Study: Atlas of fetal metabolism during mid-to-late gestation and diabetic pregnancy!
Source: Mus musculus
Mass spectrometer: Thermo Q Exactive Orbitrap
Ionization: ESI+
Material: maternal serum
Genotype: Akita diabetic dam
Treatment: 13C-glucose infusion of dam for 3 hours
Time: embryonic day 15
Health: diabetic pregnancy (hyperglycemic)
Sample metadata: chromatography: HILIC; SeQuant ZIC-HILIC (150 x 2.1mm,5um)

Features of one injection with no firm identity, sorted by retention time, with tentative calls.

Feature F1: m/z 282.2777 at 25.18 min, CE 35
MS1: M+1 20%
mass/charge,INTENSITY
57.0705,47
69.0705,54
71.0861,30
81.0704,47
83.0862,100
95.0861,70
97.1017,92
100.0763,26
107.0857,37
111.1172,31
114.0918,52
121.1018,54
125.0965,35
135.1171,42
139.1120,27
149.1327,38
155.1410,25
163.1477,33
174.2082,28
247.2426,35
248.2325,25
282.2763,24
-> Ion C18H36NO+, likely [M+H]+ of C18H35NO; structure open. Likely class: Fatty Acyls. (p = 0.72)

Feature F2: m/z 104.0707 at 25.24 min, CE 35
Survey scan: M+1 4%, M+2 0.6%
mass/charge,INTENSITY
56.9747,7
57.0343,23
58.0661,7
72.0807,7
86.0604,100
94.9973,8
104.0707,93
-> Main product ions: 86.0604 C4H8NO+, 57.0343 C3H5O+. Tentatively 3-aminoisobutanoic acid, CC(CN)C(=O)O (C4H9NO2, [M+H]+). (p = 0.62).
Structure candidates for C4H9NO2 [M+H]+, most likely first: 3-aminoisobutanoic acid, CC(CN)C(=O)O 0.62; other 0.38

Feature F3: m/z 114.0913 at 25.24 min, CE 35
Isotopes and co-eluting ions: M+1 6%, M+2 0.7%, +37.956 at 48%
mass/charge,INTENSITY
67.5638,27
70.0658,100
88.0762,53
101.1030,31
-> Tentative composition C6H12NO+. (p = 0.56)
